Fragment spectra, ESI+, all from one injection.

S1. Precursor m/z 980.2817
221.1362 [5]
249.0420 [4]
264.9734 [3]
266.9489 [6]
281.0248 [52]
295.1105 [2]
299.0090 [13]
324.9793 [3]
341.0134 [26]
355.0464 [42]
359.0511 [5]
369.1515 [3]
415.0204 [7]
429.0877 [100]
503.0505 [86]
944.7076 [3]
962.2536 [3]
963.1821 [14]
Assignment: Likely siloxane background ion. Eluted at 24.7 min.

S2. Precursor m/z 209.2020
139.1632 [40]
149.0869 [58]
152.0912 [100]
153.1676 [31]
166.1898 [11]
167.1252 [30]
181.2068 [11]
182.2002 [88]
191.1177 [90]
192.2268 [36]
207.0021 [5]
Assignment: Best ion formula, uncertain: C13H25N2+. A better scan would help confirm this. Eluted at 24.8 min.

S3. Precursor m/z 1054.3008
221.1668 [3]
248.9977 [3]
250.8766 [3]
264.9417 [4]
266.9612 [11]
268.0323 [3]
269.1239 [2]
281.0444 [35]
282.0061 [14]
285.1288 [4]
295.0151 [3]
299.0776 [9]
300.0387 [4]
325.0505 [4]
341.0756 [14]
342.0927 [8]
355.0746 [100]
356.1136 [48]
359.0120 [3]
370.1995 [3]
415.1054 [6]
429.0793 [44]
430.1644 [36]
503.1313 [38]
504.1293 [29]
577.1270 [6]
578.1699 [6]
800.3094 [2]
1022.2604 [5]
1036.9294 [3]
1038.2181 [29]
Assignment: Likely siloxane background ion. A better scan would help confirm this. Eluted at 24.9 min.

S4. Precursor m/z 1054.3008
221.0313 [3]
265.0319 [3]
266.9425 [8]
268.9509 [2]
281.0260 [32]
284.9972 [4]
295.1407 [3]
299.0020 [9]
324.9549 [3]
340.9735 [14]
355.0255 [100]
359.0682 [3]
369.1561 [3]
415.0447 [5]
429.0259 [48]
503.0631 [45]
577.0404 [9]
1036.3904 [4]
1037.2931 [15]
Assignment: Likely siloxane background ion. A better scan would help confirm this. Eluted at 25.0 min.

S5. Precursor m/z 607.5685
95.0858 [26] = C7H11+
97.1014 [14] = C7H13+
99.1170 [1]
109.1016 [20] = C8H13+
111.1172 [8] = C8H15+
123.1174 [13] = C9H15+
125.1330 [2] = C9H17+
137.1333 [7] = C10H17+
151.1490 [3] = C11H19+
165.1647 [1] = C12H21+
179.1809 [1]
193.1964 [1]
207.2119 [1]
249.2592 [4] = C18H33+
267.2695 [14] = C18H35O+
325.3106 [1]
495.2693 [1]
607.5693 [100] = precursor
Assignment: Composition C39H75O4+; not identified further. Eluted at 25.0 min.

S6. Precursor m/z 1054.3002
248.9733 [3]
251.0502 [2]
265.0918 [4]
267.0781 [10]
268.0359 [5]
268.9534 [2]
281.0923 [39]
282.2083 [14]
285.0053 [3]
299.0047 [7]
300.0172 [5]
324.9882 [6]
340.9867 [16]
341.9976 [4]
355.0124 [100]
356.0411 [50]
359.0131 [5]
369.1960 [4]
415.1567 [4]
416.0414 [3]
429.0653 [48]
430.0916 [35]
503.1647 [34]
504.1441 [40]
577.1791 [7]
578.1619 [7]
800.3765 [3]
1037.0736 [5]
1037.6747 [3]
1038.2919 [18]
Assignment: Likely siloxane background ion. A better scan would help confirm this. Eluted at 25.1 min.

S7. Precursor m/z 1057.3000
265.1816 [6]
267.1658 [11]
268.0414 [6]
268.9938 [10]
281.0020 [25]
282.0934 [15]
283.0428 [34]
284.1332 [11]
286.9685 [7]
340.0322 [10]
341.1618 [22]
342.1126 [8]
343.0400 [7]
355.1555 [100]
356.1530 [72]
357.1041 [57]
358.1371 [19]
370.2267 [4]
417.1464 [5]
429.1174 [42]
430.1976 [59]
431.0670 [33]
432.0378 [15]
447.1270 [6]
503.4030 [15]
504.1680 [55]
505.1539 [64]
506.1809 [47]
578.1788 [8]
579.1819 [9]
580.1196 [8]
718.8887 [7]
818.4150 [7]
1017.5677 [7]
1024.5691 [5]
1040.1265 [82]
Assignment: Likely siloxane background ion. A better scan would help confirm this. Eluted at 25.1 min.

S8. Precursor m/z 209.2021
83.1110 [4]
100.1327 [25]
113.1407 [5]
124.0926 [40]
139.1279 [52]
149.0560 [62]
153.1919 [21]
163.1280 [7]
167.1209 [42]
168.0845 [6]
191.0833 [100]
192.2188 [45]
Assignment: Best ion formula, uncertain: C13H25N2+. A better scan would help confirm this. Eluted at 25.2 min.

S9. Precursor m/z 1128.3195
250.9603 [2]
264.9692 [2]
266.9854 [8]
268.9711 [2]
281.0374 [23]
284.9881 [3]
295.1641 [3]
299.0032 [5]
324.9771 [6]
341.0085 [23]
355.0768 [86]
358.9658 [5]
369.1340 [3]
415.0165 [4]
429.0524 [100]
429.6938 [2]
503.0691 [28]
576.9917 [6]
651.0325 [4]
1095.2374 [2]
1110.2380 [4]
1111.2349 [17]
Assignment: Likely siloxane background ion. A better scan would help confirm this. Eluted at 25.3 min.

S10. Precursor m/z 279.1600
149.0241 [100] = C8H5O3+
279.1570 [6] = precursor
Assignment: C16H23O4+; most likely C16H22O4 as [M+H]+. No structure assigned. Likely class: Benzene and substituted derivatives. Eluted at 25.4 min.
Structure candidates for C16H22O4 [M+H]+, most likely first: 34% Dibutyl phthalate, CCCCOC(=O)c1ccccc1C(=O)OCCCC; 5% Diisobutyl phthalate, CC(C)COC(=O)c1ccccc1C(=O)OCC(C)C; 5% Octyl hydrogen phthalate, CCCCCCCCOC(=O)c1ccccc1C(=O)O; 56% none of these

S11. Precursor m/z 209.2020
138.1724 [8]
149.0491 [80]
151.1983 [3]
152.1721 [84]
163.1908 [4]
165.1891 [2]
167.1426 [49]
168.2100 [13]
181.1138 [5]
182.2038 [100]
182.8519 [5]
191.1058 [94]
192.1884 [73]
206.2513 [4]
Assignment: Composition C13H25N2+; not identified further. A better scan would help confirm this. Much of the strong signal is not assigned to this ion. Eluted at 25.5 min.

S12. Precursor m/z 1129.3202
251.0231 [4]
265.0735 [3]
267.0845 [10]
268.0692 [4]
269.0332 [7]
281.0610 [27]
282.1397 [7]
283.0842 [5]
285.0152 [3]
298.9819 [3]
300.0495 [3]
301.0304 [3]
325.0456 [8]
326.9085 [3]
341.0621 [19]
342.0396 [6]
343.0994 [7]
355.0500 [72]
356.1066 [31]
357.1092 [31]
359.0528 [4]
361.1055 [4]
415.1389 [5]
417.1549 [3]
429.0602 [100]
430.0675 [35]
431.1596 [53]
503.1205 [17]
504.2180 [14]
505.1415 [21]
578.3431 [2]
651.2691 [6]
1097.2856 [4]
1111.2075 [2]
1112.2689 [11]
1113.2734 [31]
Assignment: Likely siloxane background ion. A better scan would help confirm this. Eluted at 25.5 min.

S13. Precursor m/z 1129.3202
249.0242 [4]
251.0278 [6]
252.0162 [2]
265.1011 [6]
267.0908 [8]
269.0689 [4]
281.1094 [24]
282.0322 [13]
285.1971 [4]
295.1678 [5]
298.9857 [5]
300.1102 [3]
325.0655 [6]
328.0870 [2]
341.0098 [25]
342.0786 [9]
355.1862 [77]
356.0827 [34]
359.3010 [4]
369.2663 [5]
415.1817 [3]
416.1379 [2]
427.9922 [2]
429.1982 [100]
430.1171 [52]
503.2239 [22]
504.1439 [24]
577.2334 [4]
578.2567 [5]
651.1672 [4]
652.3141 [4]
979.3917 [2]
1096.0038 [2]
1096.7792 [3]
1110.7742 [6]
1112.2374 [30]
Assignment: Likely siloxane background ion. A better scan would help confirm this. Eluted at 25.5 min.

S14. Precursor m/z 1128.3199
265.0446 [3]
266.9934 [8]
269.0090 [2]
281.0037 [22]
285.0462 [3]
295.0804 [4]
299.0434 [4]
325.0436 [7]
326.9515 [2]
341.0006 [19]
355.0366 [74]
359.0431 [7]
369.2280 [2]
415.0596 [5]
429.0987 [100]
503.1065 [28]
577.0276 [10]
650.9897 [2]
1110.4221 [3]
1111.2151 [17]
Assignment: Likely siloxane background ion. A better scan would help confirm this. Eluted at 25.5 min.

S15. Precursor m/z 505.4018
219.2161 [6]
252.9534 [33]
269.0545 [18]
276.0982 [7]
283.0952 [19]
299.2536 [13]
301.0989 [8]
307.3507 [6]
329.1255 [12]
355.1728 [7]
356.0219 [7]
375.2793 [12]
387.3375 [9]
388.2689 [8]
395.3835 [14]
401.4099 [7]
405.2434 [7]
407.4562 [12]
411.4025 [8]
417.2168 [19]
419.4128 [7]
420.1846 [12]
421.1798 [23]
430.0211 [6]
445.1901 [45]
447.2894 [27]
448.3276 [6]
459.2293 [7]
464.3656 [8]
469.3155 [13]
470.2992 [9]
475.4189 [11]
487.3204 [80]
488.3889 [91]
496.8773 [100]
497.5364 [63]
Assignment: Best ion formula, uncertain: C30H53N2O4+. A better scan would help confirm this. Eluted at 25.6 min.

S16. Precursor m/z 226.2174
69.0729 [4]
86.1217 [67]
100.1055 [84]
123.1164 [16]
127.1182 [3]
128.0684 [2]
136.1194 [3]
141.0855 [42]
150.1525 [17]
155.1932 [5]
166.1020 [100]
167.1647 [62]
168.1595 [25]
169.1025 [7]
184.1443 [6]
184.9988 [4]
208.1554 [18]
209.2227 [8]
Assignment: Best ion formula, uncertain: C14H28NO+. A better scan would help confirm this. Eluted at 25.6 min.

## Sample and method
MS platform: LTQ Velos ETD
Run type: pooled QC
Method: LC-MS/MS lipidomics, positive mode
Data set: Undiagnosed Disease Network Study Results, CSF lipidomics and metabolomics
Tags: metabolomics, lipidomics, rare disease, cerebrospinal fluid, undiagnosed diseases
